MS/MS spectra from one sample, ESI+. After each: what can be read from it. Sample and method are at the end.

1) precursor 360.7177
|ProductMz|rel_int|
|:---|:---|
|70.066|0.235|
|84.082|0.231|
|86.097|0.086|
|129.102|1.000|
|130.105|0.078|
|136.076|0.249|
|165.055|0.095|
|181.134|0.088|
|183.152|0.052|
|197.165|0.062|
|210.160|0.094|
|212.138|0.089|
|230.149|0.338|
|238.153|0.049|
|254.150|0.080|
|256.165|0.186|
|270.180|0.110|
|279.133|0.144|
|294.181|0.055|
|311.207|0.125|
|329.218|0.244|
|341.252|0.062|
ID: Small ions: 136.076 C8H10NO+, 86.097 C5H12N+. It comes off at 208 s.

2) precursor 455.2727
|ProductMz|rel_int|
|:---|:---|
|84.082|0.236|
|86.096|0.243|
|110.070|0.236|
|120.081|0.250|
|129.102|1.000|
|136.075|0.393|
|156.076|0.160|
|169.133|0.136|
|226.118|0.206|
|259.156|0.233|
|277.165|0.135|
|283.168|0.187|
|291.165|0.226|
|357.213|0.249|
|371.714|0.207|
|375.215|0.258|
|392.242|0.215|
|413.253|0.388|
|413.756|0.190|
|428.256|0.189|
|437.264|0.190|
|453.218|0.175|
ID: Small ions: 86.096 C5H12N+. It comes off at 210 s.

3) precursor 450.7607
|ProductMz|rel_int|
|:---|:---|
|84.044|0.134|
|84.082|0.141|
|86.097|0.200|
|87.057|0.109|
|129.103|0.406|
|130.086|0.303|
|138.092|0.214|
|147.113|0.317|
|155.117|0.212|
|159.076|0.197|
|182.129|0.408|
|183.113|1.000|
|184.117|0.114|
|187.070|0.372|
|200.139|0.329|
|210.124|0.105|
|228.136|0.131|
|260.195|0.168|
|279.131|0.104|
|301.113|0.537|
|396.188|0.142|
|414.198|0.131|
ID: Small ions: 147.113 C6H15N2O2+, 138.092 C8H12NO+, 86.097 C5H12N+, 84.044 C4H6NO+. It comes off at 207 s.

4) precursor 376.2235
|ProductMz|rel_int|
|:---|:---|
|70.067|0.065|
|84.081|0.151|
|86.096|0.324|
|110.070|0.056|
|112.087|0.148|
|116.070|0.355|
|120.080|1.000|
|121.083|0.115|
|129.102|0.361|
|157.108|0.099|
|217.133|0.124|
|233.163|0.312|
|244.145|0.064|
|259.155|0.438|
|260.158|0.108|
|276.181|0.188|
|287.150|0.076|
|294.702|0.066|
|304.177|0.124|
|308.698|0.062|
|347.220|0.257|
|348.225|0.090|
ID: Ion C20H30N3O4+, likely [M+H]+ of C20H29N3O4; structure open. It comes off at 210 s.
Peak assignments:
- 347.220 C19H29N3O3+•
- 304.177 C17H24N2O3+•
- 244.145 C14H18N3O+
- 217.133 C13H17N2O+
- 116.070 C5H10NO2+
- 112.087 C5H10N3+
- 86.096 C5H12N+
- 84.081 C5H10N+
Candidates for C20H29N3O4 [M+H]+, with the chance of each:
- 39% Leu-Phe-Pro, CC(C)CC(N)C(=O)NC(Cc1ccccc1)C(=O)N1CCCC1C(=O)O
- 8% Ile-Phe-Pro, CCC(C)C(N)C(=O)NC(Cc1ccccc1)C(=O)N1CCCC1C(=O)O
- 6% Phe-Leu-Pro, CC(C)CC(NC(=O)C(N)Cc1ccccc1)C(=O)N1CCCC1C(=O)O
- 6% Phe-Ile-Pro, CCC(C)C(NC(=O)C(N)Cc1ccccc1)C(=O)N1CCCC1C(=O)O
- 41% not listed

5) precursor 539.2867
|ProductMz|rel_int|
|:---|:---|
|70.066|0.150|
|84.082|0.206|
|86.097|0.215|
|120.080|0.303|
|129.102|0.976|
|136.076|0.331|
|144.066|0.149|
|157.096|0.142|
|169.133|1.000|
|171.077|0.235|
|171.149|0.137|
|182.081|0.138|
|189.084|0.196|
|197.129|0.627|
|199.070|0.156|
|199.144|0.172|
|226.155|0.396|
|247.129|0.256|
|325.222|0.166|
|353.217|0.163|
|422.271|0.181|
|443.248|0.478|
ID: Small ions: 171.077 C7H11N2O3+, 144.066 C6H10NO3+, 136.076 C8H10NO+, 86.097 C5H12N+, 84.082 C5H10N+. It comes off at 216 s.

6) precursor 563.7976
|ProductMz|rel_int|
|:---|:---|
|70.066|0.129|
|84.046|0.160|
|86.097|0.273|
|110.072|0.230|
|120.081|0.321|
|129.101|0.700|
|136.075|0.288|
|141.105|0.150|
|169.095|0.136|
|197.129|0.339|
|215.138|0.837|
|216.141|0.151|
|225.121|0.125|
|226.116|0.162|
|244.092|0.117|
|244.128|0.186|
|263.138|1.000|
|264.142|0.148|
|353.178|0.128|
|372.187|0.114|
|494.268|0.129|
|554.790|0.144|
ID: Small ions: 86.097 C5H12N+. It comes off at 219 s.

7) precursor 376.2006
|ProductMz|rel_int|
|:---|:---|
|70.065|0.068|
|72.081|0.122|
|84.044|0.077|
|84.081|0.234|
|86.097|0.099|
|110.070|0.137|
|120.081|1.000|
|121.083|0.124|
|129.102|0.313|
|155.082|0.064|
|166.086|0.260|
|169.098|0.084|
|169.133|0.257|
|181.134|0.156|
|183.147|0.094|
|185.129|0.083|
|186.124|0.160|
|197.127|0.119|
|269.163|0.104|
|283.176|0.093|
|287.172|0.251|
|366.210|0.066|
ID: Small ions: 169.098 C8H13N2O2+, 155.082 C7H11N2O2+, 86.097 C5H12N+, 84.081 C5H10N+, 72.081 C4H10N+, 70.065 C4H8N+. It comes off at 220 s.

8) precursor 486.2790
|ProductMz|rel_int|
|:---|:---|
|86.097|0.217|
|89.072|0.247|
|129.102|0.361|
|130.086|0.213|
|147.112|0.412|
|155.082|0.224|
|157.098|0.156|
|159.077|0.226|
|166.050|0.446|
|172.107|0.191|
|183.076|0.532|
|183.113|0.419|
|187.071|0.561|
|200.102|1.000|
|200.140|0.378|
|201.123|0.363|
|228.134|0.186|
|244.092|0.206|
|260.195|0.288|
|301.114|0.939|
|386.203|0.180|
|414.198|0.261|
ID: Small ions: 159.077 C6H11N2O3+, 157.098 C7H13N2O2+, 155.082 C7H11N2O2+, 130.086 C6H12NO2+, 89.072 C3H9N2O+, 86.097 C5H12N+. It comes off at 210 s.

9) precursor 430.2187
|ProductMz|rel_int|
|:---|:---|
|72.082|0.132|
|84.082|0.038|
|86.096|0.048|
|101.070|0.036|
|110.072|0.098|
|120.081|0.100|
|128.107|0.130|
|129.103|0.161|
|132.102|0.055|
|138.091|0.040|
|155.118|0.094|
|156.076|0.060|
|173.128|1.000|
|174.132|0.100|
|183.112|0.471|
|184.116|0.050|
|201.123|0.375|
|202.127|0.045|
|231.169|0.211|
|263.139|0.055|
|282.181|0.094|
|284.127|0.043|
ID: Small ions: 156.076 C6H10N3O2+, 155.118 C8H15N2O+, 132.102 C6H14NO2+. It comes off at 215 s.

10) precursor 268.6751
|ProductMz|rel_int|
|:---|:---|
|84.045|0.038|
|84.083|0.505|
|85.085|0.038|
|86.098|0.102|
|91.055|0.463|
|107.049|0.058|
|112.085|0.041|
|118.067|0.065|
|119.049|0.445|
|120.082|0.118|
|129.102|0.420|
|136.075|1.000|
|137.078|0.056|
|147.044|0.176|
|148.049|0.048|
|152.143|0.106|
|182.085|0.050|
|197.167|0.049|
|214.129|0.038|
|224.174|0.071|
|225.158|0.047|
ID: No confident match or formula. It comes off at 217 s.

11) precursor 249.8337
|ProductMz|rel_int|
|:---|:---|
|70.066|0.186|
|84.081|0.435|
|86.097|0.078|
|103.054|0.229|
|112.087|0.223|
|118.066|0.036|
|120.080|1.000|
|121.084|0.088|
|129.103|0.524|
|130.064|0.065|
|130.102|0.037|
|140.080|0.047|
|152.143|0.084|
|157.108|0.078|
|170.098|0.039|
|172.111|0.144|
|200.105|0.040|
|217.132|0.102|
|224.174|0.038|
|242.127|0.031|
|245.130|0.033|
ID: Unassigned. It comes off at 212 s.

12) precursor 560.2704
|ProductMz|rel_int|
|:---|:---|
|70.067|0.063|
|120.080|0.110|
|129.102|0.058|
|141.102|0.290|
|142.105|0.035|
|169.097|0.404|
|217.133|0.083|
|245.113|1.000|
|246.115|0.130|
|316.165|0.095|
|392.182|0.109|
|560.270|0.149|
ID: Likely CC(N)C(=O)N1CCCC1C(=O)NC(Cc1ccccc1)C(=O)N1CCCC1C(=O)NC(CCC(=O)O)C(=O)O or a close isomer (C27H37N5O8, [M+H]+). Likely class: Polypeptides. It comes off at 209 s.
Peak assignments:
- 560.270 C27H38N5O8+ precursor
- 392.182 C19H26N3O6+
- 316.165 C17H22N3O3+
- 245.113 C10H17N2O5+
- 169.097 C8H13N2O2+
- 141.102 C7H13N2O+
Candidates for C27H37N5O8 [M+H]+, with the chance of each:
- 78% CC(N)C(=O)N1CCCC1C(=O)NC(Cc1ccccc1)C(=O)N1CCCC1C(=O)NC(CCC(=O)O)C(=O)O
- 22% not listed

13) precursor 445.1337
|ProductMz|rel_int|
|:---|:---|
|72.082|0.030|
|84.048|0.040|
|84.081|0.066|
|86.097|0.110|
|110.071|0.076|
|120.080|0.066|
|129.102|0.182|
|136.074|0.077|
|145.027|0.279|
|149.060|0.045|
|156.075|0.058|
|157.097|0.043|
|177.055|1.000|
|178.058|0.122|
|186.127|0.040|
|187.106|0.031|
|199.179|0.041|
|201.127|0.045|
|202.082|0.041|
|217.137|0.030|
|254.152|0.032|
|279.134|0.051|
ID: Small ions: 86.097 C5H12N+, 84.081 C5H10N+. It comes off at 209 s.

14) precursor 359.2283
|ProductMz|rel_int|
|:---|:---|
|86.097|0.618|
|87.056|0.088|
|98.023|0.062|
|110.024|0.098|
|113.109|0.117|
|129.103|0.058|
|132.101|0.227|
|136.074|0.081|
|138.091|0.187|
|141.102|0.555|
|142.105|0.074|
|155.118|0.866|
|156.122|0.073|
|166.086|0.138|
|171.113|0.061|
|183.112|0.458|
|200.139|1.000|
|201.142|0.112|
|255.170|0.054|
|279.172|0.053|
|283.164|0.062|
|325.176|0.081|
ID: Ion C16H31N4O5+, likely [M+H]+ of C16H30N4O5; structure open. Likely class: Polypeptides. It comes off at 213 s.
Peak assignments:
- 255.170 C13H23N2O3+
- 200.139 C9H18N3O2+
- 183.112 C9H15N2O2+
- 171.113 C8H15N2O2+
- 166.086 C9H12NO2+
- 155.118 C8H15N2O+
- 141.102 C7H13N2O+
- 138.091 C8H12NO+
- 132.101 C6H14NO2+
- 110.024 C5H4NO2+
- 98.023 C4H4NO2+
- 87.056 C3H7N2O+
- 86.097 C5H12N+
Candidates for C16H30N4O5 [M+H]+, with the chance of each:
- 30% Asn-Leu-Leu, CC(C)CC(NC(=O)C(CC(C)C)NC(=O)C(N)CC(N)=O)C(=O)O
- 70% not listed

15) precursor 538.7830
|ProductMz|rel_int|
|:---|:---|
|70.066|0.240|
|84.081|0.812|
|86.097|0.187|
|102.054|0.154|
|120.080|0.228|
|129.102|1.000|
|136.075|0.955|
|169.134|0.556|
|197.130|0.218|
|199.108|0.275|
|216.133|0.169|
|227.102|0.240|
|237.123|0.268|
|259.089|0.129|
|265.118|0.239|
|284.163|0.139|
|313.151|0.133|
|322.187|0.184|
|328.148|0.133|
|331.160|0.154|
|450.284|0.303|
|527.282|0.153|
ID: Small ions: 169.134 C9H17N2O+, 102.054 C4H8NO2+, 86.097 C5H12N+, 84.081 C5H10N+. It comes off at 221 s.

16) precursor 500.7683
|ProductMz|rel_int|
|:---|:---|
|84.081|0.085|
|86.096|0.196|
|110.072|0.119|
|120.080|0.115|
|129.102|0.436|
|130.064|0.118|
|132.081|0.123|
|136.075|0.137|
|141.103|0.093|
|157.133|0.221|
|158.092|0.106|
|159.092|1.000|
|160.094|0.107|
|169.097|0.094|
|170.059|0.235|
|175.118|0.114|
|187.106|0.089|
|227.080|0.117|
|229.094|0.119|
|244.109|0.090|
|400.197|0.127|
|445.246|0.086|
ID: Small ions: 159.092 C10H11N2+, 141.103 C7H13N2O+, 132.081 C9H10N+, 86.096 C5H12N+, 84.081 C5H10N+. It comes off at 214 s.

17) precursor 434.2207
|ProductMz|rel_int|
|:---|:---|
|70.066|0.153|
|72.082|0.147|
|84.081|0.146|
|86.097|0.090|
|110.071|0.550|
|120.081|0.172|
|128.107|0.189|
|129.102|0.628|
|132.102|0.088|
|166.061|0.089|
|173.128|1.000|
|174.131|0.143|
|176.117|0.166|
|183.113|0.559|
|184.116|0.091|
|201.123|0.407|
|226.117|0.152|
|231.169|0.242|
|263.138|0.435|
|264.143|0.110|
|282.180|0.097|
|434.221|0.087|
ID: Small ions: 166.061 C7H8N3O2+, 132.102 C6H14NO2+, 128.107 C7H14NO+, 110.071 C5H8N3+, 84.081 C5H10N+. It comes off at 215 s.

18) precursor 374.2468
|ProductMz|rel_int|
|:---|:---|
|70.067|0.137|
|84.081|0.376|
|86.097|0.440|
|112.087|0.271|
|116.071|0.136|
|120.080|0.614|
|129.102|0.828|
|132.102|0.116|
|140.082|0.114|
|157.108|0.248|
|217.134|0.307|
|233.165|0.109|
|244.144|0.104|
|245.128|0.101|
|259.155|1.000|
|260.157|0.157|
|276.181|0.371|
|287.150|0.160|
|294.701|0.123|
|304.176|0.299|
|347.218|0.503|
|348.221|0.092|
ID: Small ions: 157.108 C6H13N4O+, 140.082 C6H10N3O+, 132.102 C6H14NO2+, 116.071 C5H10NO2+, 112.087 C5H10N3+, 86.097 C5H12N+, 84.081 C5H10N+. It comes off at 211 s.

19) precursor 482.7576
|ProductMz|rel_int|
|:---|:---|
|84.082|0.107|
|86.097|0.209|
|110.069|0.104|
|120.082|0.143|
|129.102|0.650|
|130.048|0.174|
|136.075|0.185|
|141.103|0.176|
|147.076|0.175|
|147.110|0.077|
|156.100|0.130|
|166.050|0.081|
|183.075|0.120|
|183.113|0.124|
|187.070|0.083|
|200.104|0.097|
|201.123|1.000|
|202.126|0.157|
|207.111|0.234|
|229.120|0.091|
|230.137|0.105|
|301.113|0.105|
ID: Small ions: 141.103 C7H13N2O+, 86.097 C5H12N+, 84.082 C5H10N+. It comes off at 212 s.

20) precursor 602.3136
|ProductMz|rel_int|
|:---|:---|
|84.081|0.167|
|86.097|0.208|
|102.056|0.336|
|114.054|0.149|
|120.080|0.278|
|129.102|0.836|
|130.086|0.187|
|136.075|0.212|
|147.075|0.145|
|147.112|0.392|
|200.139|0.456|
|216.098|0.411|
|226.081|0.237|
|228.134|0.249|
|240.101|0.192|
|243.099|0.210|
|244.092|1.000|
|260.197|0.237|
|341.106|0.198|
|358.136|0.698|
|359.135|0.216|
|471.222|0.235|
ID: Tentatively CC(C)CC(NC(=O)C(CC(C)C)NC(=O)C(CC(N)=O)NC(=O)C(CCC(=O)O)NC(=O)C(N)CC(N)=O)C(=O)O or a related isomer (C25H43N7O10, [M+H]+). This scan alone may not settle the call. It comes off at 219 s.
Peak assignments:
- 359.135 C16H23O9+
- 358.136 C13H20N5O7+
- 341.106 C8H17N6O9+
- 260.197 C12H26N3O3+
- 244.092 C9H14N3O5+
- 243.099 C11H11N6O+
- 240.101 C13H12N4O+•
- 228.134 C10H18N3O3+
- 216.098 C8H14N3O4+
- 200.139 C9H18N3O2+
- 147.112 C6H15N2O2+
- 136.075 C8H10NO+
- 130.086 C6H12NO2+
- 102.056 C4H8NO2+
- 86.097 C5H12N+
- 84.081 C5H10N+
Candidates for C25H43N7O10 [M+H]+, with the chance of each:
- 16% CC(C)CC(NC(=O)C(CC(C)C)NC(=O)C(CC(N)=O)NC(=O)C(CCC(=O)O)NC(=O)C(N)CC(N)=O)C(=O)O
- 84% not listed

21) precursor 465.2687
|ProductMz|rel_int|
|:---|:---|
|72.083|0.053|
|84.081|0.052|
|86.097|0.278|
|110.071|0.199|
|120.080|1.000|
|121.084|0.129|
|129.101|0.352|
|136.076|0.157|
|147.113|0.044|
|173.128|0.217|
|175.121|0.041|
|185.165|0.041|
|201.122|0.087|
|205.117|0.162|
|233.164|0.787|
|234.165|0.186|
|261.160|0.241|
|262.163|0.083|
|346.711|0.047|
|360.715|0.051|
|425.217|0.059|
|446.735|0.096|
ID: Small ions: 136.076 C8H10NO+, 110.071 C5H8N3+, 86.097 C5H12N+, 84.081 C5H10N+. It comes off at 215 s.

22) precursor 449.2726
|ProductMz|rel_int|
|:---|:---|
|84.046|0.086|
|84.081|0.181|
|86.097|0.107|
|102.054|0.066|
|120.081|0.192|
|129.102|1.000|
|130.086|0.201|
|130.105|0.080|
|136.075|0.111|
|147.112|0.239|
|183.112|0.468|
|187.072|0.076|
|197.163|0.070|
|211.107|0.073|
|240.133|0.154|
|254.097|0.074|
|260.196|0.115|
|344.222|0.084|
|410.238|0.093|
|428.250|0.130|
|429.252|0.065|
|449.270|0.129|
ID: Small ions: 86.097 C5H12N+, 84.081 C5H10N+. It comes off at 213 s.

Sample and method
Source given for the study: food metagenome
Instrument: maXis
Preparation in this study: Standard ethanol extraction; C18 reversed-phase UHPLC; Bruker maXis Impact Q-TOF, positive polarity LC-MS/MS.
Material: plant
Extract: ethanol
Method: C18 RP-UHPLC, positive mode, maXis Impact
Title: GFOP - Food - Plate12 fruit vegetable
Keywords: Global FoodOmics, food, fruit, vegetable, GFOP, metabolome
